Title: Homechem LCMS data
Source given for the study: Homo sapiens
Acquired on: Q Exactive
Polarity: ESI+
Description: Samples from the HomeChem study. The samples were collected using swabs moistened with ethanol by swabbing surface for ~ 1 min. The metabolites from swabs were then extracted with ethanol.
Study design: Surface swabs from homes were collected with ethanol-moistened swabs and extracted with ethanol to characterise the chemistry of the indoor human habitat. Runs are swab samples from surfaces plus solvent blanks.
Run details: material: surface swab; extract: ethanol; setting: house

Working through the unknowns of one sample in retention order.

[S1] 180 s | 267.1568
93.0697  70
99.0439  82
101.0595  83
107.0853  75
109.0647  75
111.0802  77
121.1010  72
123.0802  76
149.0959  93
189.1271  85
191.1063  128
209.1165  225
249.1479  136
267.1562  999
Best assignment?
Ion formula probably C13H24NaO4+. The call may need more than this one scan.
Chance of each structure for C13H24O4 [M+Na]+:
- Brassylic acid, O=C(O)CCCCCCCCCCCC(=O)O 0.23
- CC(C)C(O)C1(C)CCC(C(=O)O)C(C)(C)O1 0.03
- something else 0.74
Peaks:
- 93.0697: C7H9+
- 99.0439: C5H7O2+
- 101.0595: C5H9O2+
- 107.0853: C8H11+
- 109.0647: C7H9O+
- 111.0802: C7H11O+
- 121.1010: C9H13+
- 123.0802: C8H11O+
- 149.0959: C10H13O+
- 189.1271: C13H17O+ (H7NaO3 lost)
- 267.1562: C13H24NaO4+ precursor

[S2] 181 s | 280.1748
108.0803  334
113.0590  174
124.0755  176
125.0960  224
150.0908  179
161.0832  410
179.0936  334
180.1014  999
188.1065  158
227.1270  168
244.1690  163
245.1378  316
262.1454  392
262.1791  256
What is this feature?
Ion formula probably C12H26NO6+.
Peaks:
- 113.0590: C6H9O2+
- 150.0908: C9H12NO+
- 161.0832: C10H11NO+•
- 179.0936: C10H13NO2+•
- 180.1014: C10H14NO2+
- 227.1270: C12H19O4+ (2 H2O + NH3 lost)
- 245.1378: C12H21O5+ (H2O + NH3 lost)

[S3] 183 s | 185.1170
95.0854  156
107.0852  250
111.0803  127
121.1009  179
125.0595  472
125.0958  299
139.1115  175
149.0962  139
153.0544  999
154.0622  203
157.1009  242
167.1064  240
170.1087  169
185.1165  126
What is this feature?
Likely formula C10H16O3 ([M+H]+, ion C10H17O3+).
Peaks:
- 95.0854: C7H11+ (C3H6O3 lost)
- 107.0852: C8H11+ (C2H6O3 lost)
- 111.0803: C7H11O+ (C3H6O2 lost)
- 121.1009: C9H13+ (CH2O2 + H2O lost)
- 125.0595: C7H9O2+ (C3H8O lost)
- 139.1115: C9H15O+ (CH2O2 lost)
- 149.0962: C10H13O+ (2 H2O lost)
- 167.1064: C10H15O2+ (H2O lost)
- 185.1165: C10H17O3+ precursor

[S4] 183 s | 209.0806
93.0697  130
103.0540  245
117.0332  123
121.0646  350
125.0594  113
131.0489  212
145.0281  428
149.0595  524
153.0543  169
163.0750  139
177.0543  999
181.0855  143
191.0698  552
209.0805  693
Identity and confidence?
[M+H]+ of C11H12O4; best candidate, uncertain: Sinapaldehyde, COc1cc(C=CC=O)cc(OC)c1O.
Chance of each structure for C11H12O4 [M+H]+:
- Sinapaldehyde, COc1cc(C=CC=O)cc(OC)c1O 0.64
- 6,8-dimethoxy-2H-chromen-7-ol, COc1cc2c(c(OC)c1O)OCC=C2 0.05
- C=CCC1=CC(=O)C(OC)=C(OC)C1=O (in silico) 0.03
- something else 0.28
Peaks:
- 93.0697: C7H9+
- 103.0540: C8H7+
- 117.0332: C8H5O+ (C3H8O3 lost)
- 121.0646: C8H9O+ (C3H4O3 lost)
- 125.0594: C7H9O2+ (C4H4O2 lost)
- 131.0489: C9H7O+ (C2H6O3 lost)
- 145.0281: C9H5O2+ (C2H8O2 lost)
- 149.0595: C9H9O2+ (C2H4O2 lost)
- 153.0543: C8H9O3+ (C3H4O lost)
- 163.0750: C10H11O2+ (CH2O2 lost)
- 177.0543: C10H9O3+ (CH4O lost)
- 181.0855: C10H13O3+ (CO lost)
- 191.0698: C11H11O3+ (H2O lost)
- 209.0805: C11H13O4+ precursor

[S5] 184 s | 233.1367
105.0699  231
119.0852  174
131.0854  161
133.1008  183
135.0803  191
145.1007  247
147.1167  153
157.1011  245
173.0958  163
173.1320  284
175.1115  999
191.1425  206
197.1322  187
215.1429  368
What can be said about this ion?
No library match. No confident formula. Small ions: 173.1320 C13H17+, 157.1011 C12H13+, 147.1167 C11H15+, 145.1007 C11H13+, 133.1008 C10H13+, 131.0854 C10H11+, 119.0852 C9H11+, 105.0699 C8H9+.

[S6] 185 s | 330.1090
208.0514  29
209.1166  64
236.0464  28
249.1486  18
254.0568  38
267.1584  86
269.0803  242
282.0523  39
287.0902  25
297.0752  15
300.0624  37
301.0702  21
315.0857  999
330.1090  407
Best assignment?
Reads as metal adduct ion.

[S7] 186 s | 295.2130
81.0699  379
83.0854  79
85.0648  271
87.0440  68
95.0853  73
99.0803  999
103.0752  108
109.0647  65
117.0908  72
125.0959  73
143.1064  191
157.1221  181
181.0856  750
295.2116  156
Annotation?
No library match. No confident formula. Small ions: 117.0908 C6H13O2+, 103.0752 C5H11O2+, 95.0853 C7H11+, 87.0440 C4H7O2+, 85.0648 C5H9O+, 83.0854 C6H11+, 81.0699 C6H9+.

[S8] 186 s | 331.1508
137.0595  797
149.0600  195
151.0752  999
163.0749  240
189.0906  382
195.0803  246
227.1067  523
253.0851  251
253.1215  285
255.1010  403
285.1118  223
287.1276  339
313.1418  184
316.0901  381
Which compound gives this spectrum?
Ion formula probably C17H24NaO5+. This ion alone may not settle the call.
Peaks:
- 137.0595: C8H9O2+
- 149.0600: C9H9O2+
- 151.0752: C9H11O2+
- 163.0749: C10H11O2+
- 189.0906: C12H13O2+
- 195.0803: C14H11O+
- 227.1067: C15H15O2+
- 253.1215: C17H17O2+ (H7NaO3 lost)
- 313.1418: C17H22NaO4+ (H2O lost)

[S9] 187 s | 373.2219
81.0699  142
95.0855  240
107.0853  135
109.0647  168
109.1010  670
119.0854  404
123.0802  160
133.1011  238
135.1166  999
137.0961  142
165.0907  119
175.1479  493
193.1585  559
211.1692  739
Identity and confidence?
Likely formula C19H32O7 ([M+H]+, ion C19H33O7+). Class: Fatty Acyls.
Chance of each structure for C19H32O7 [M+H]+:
- CC1=CC(=O)CC(C)(C)C1CCC(C)OC1OC(CO)C(O)C(O)C1O 0.12
- something else 0.88
Peaks:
- 81.0699: C6H9+
- 95.0855: C7H11+
- 107.0853: C8H11+
- 109.0647: C7H9O+
- 109.1010: C8H13+
- 119.0854: C9H11+
- 123.0802: C8H11O+
- 133.1011: C10H13+
- 135.1166: C10H15+
- 137.0961: C9H13O+
- 165.0907: C10H13O2+
- 175.1479: C13H19+
- 193.1585: C13H21O+
- 211.1692: C13H23O2+

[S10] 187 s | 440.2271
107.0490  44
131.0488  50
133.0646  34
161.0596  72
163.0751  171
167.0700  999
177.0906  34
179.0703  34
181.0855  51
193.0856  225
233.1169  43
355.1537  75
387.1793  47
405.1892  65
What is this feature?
[M+NH4]+ of C22H30O8; best candidate, uncertain: 5,5'-Dimethoxysecoisolariciresinol, COc1cc(CC(CO)C(CO)Cc2cc(OC)c(O)c(OC)c2)cc(OC)c1O. Class: Dibenzylbutane lignans.
Chance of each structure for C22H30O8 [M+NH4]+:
- 5,5'-Dimethoxysecoisolariciresinol, COc1cc(CC(CO)C(CO)Cc2cc(OC)c(O)c(OC)c2)cc(OC)c1O 0.54
- something else 0.46
Peaks:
- 107.0490: C7H7O+
- 131.0488: C9H7O+
- 161.0596: C10H9O2+
- 163.0751: C10H11O2+
- 167.0700: C9H11O3+
- 181.0855: C10H13O3+
- 193.0856: C11H13O3+
- 233.1169: C14H17O3+
- 355.1537: C21H23O5+ (CH11NO3 lost)
- 387.1793: C22H27O6+ (2 H2O + NH3 lost)
- 405.1892: C22H29O7+ (H2O + NH3 lost)

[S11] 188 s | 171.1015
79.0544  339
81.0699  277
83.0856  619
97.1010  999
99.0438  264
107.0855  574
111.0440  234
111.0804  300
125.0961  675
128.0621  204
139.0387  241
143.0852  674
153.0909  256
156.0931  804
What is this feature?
Likely formula C9H14O3 ([M+H]+, ion C9H15O3+).
Peaks:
- 79.0544: C6H7+ (C3H8O3 lost)
- 81.0699: C6H9+ (C3H6O3 lost)
- 83.0856: C6H11+ (C3H4O3 lost)
- 97.1010: C7H13+ (C2H2O3 lost)
- 99.0438: C5H7O2+ (C4H8O lost)
- 107.0855: C8H11+ (CH2O2 + H2O lost)
- 111.0440: C6H7O2+ (C3H8O lost)
- 111.0804: C7H11O+ (C2H4O2 lost)
- 153.0909: C9H13O2+ (H2O lost)

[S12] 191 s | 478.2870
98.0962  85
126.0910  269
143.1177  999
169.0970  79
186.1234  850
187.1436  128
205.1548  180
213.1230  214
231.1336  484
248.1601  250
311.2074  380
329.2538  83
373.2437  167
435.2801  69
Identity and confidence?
Likely formula C20H39N5O8 ([M+H]+, ion C20H40N5O8+).
Peaks:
- 98.0962: C6H12N+
- 126.0910: C7H12NO+
- 143.1177: C7H15N2O+
- 169.0970: C8H13N2O2+
- 186.1234: C8H16N3O2+
- 187.1436: C9H19N2O2+
- 205.1548: C9H21N2O3+
- 213.1230: C10H17N2O3+
- 231.1336: C10H19N2O4+
- 248.1601: C10H22N3O4+
- 311.2074: C15H27N4O3+
- 329.2538: C16H33N4O3+
- 373.2437: C17H33N4O5+
- 435.2801: C19H39N4O7+ (HNCO lost)

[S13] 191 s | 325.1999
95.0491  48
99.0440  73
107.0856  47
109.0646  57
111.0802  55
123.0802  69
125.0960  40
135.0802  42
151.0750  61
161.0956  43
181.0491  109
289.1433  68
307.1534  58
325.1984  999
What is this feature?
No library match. Candidate ion formulas, none certain: C18H29O5+ 0.89. Under C18H29O5+: assigned ions: 181.0491 C9H9O4+, 161.0956 C11H13O+, 151.0750 C9H11O2+, 135.0802 C9H11O+, 123.0802 C8H11O+, 111.0802 C7H11O+, 109.0646 C7H9O+, 107.0856 C8H11+, 99.0440 C5H7O2+, 95.0491 C6H7O+.

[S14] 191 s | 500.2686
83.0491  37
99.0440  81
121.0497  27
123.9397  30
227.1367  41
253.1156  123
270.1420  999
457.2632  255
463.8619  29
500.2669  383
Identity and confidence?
Ion formula probably C20H39N5NaO8+.
Peaks:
- 99.0440: C5H7O2+
- 227.1367: C9H20N2NaO3+
- 253.1156: C10H18N2NaO4+
- 270.1420: C10H21N3NaO4+
- 457.2632: C19H38N4NaO7+ (HNCO lost)
- 500.2669: C20H39N5NaO8+ precursor

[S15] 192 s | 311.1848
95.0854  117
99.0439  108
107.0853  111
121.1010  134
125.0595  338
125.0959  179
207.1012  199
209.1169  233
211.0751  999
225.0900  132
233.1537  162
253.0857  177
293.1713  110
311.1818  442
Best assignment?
Likely calcium adduct ion: CaC11H31N2O5+.

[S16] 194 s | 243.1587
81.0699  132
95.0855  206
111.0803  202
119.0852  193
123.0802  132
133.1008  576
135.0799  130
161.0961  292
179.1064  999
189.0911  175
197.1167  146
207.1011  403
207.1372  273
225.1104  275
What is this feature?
Likely formula C13H22O4 ([M+H]+, ion C13H23O4+).
Peaks:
- 81.0699: C6H9+
- 95.0855: C7H11+
- 111.0803: C7H11O+
- 119.0852: C9H11+
- 123.0802: C8H11O+
- 133.1008: C10H13+
- 161.0961: C11H13O+ (C2H10O3 lost)
- 179.1064: C11H15O2+ (C2H8O2 lost)
- 197.1167: C11H17O3+ (C2H6O lost)
- 207.1372: C13H19O2+ (2 H2O lost)

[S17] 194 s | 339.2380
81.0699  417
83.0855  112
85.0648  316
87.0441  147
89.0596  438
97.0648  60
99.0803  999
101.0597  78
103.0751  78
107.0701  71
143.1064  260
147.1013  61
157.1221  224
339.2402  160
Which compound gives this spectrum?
Likely formula C16H34O7 ([M+H]+, ion C16H35O7+). This scan alone may not settle the call.
Peaks:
- 81.0699: C6H9+
- 83.0855: C6H11+
- 85.0648: C5H9O+
- 87.0441: C4H7O2+
- 89.0596: C4H9O2+
- 97.0648: C6H9O+
- 99.0803: C6H11O+
- 101.0597: C5H9O2+
- 103.0751: C5H11O2+
- 107.0701: C4H11O3+
- 143.1064: C8H15O2+
- 147.1013: C7H15O3+
- 157.1221: C9H17O2+
- 339.2402: C16H35O7+ precursor

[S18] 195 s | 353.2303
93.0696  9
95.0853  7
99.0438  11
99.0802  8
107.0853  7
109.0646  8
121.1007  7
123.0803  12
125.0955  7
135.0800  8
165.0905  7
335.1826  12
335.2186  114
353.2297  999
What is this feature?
A weak lead: FA 18:1;O3, C18H34O5, [M+Na]+.
Peaks:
- 93.0696: C7H9+
- 95.0853: C7H11+
- 99.0438: C5H7O2+
- 99.0802: C6H11O+
- 107.0853: C8H11+
- 109.0646: C7H9O+
- 121.1007: C9H13+
- 123.0803: C8H11O+
- 135.0800: C9H11O+
- 165.0905: C10H13O2+
- 335.2186: C18H32NaO4+ (H2O lost)
- 353.2297: C18H34NaO5+ precursor

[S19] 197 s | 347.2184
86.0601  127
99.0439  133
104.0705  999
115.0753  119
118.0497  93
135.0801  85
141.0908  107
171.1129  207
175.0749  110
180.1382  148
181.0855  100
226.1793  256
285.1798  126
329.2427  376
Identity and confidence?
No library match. No confident formula. Small ions: 171.1129 C8H15N2O2+, 141.0908 C8H13O2+, 135.0801 C9H11O+, 118.0497 C4H8NO3+, 115.0753 C6H11O2+, 104.0705 C4H10NO2+, 99.0439 C5H7O2+, 86.0601 C4H8NO+.

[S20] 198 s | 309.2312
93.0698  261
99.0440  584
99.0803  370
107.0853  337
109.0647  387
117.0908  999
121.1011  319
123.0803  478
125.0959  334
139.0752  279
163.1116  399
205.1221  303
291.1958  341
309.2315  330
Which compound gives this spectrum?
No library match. No confident formula. Small ions: 121.1011 C9H13+, 117.0908 C6H13O2+, 109.0647 C7H9O+, 107.0853 C8H11+, 99.0803 C6H11O+, 99.0440 C5H7O2+, 93.0698 C7H9+.

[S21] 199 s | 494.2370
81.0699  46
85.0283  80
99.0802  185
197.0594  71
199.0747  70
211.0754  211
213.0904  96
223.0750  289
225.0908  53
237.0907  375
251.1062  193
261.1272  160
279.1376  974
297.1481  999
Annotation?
[M+NH4]+ of C25H32O9; a weak lead is OCC1OC(OC2CCc3ccc(O)c(c3)-c3cc(ccc3O)CCC(O)C2)C(O)C(O)C1O or something close to it.
Chance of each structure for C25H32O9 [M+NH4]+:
- OCC1OC(OC2CCc3ccc(O)c(c3)-c3cc(ccc3O)CCC(O)C2)C(O)C(O)C1O 0.26
- something else 0.74
Peaks:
- 81.0699: C6H9+
- 85.0283: C4H5O2+
- 99.0802: C6H11O+
- 197.0594: C13H9O2+
- 199.0747: C13H11O2+
- 211.0754: C14H11O2+
- 213.0904: C14H13O2+
- 223.0750: C15H11O2+
- 225.0908: C15H13O2+
- 237.0907: C16H13O2+
- 251.1062: C17H15O2+
- 261.1272: C19H17O+
- 297.1481: C19H21O3+

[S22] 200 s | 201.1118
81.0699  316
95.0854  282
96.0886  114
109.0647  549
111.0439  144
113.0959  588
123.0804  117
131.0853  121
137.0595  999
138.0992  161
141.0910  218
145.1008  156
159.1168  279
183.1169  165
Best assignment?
Likely formula C10H16O4 ([M+H]+, ion C10H17O4+).
Peaks:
- 81.0699: C6H9+
- 95.0854: C7H11+
- 109.0647: C7H9O+ (C3H8O3 lost)
- 111.0439: C6H7O2+ (C4H10O2 lost)
- 113.0959: C7H13O+ (C3H4O3 lost)
- 123.0804: C8H11O+ (C2H6O3 lost)
- 137.0595: C8H9O2+ (C2H8O2 lost)
- 141.0910: C8H13O2+ (C2H4O2 lost)

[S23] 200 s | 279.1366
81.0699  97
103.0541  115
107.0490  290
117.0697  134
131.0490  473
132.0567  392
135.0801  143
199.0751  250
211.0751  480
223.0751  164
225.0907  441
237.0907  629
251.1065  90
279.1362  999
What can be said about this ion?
Likely formula C19H18O2 ([M+H]+, ion C19H19O2+).
Chance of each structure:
- Oc1ccc2cc1Oc1ccc(cc1)CCC=CC=CC2 as [M+H]+ 0.26
- Oc1ccc2cc1Oc1ccc(cc1)CCC=CC(O)CC2 as [M+H-H2O]+ 0.04
- something else 0.70
Peaks:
- 81.0699: C6H9+
- 103.0541: C8H7+
- 107.0490: C7H7O+
- 117.0697: C9H9+
- 131.0490: C9H7O+
- 132.0567: C9H8O+•
- 135.0801: C9H11O+
- 199.0751: C13H11O2+ (C6H8 lost)
- 211.0751: C14H11O2+ (C5H8 lost)
- 223.0751: C15H11O2+ (C4H8 lost)
- 225.0907: C15H13O2+ (C4H6 lost)
- 237.0907: C16H13O2+ (C3H6 lost)
- 251.1065: C17H15O2+ (C2H4 lost)
- 279.1362: C19H19O2+ precursor

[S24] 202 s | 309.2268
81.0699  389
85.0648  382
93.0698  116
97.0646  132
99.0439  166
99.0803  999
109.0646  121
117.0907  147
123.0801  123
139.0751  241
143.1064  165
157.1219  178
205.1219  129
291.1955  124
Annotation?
Ion formula probably C15H33O6+.
Peaks:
- 81.0699: C6H9+
- 85.0648: C5H9O+
- 93.0698: C7H9+
- 97.0646: C6H9O+
- 99.0439: C5H7O2+
- 99.0803: C6H11O+
- 109.0646: C7H9O+
- 117.0907: C6H13O2+
- 123.0801: C8H11O+
- 139.0751: C8H11O2+
- 143.1064: C8H15O2+
- 157.1219: C9H17O2+

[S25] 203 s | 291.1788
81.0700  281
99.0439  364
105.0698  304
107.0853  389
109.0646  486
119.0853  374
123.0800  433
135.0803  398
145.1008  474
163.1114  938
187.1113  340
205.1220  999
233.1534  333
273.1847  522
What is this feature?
Ion formula probably C14H27O6+. This scan alone may not settle the call.
Peaks:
- 81.0700: C6H9+
- 99.0439: C5H7O2+
- 105.0698: C8H9+
- 107.0853: C8H11+
- 109.0646: C7H9O+
- 119.0853: C9H11+
- 123.0800: C8H11O+
- 135.0803: C9H11O+
- 145.1008: C11H13+
- 163.1114: C11H15O+
- 187.1113: C13H15O+
- 205.1220: C13H17O2+ (CH10O4 lost)

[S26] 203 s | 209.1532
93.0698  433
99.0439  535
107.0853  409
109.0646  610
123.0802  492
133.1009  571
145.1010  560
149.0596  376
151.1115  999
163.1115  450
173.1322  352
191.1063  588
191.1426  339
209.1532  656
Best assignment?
Likely formula C13H20O2 ([M+H]+, ion C13H21O2+).
Peaks:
- 93.0698: C7H9+
- 99.0439: C5H7O2+
- 107.0853: C8H11+
- 109.0646: C7H9O+
- 123.0802: C8H11O+ (C5H10O lost)
- 133.1009: C10H13+ (C3H8O2 lost)
- 145.1010: C11H13+ (C2H8O2 lost)
- 151.1115: C10H15O+ (C3H6O lost)
- 163.1115: C11H15O+ (C2H6O lost)
- 173.1322: C13H17+ (2 H2O lost)
- 191.1426: C13H19O+ (H2O lost)
- 209.1532: C13H21O2+ precursor

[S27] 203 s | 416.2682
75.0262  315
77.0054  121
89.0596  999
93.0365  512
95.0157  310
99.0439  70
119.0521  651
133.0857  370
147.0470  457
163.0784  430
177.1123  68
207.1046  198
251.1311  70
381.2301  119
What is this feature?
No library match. No confident formula. Small ions: 133.0857 C6H13O3+, 99.0439 C5H7O2+, 89.0596 C4H9O2+. Commonly read as 133.0857 (polyethylene glycol unit), 89.0596 (polyethylene glycol unit), though other structures fit.

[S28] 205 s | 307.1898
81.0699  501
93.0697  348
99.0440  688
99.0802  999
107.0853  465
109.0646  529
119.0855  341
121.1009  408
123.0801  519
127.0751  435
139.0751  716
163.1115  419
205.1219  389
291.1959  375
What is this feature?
Ion formula probably C18H27O4+.
Peaks:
- 81.0699: C6H9+
- 93.0697: C7H9+
- 99.0440: C5H7O2+
- 99.0802: C6H11O+
- 107.0853: C8H11+
- 109.0646: C7H9O+
- 119.0855: C9H11+
- 121.1009: C9H13+
- 123.0801: C8H11O+
- 127.0751: C7H11O2+
- 139.0751: C8H11O2+
- 163.1115: C11H15O+
- 205.1219: C13H17O2+

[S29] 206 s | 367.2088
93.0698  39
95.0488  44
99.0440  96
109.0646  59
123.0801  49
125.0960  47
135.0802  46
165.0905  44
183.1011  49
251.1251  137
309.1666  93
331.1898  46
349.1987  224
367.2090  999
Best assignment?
A weak lead: FA 18:2;O4, C18H32O6, [M+Na]+.
Peaks:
- 93.0698: C7H9+
- 95.0488: C6H7O+
- 99.0440: C5H7O2+
- 109.0646: C7H9O+
- 123.0801: C8H11O+
- 135.0802: C9H11O+
- 165.0905: C10H13O2+
- 183.1011: C10H15O3+
- 251.1251: C12H20NaO4+
- 309.1666: C15H26NaO5+ (C3H6O lost)
- 349.1987: C18H30NaO5+ (H2O lost)
- 367.2090: C18H32NaO6+ precursor
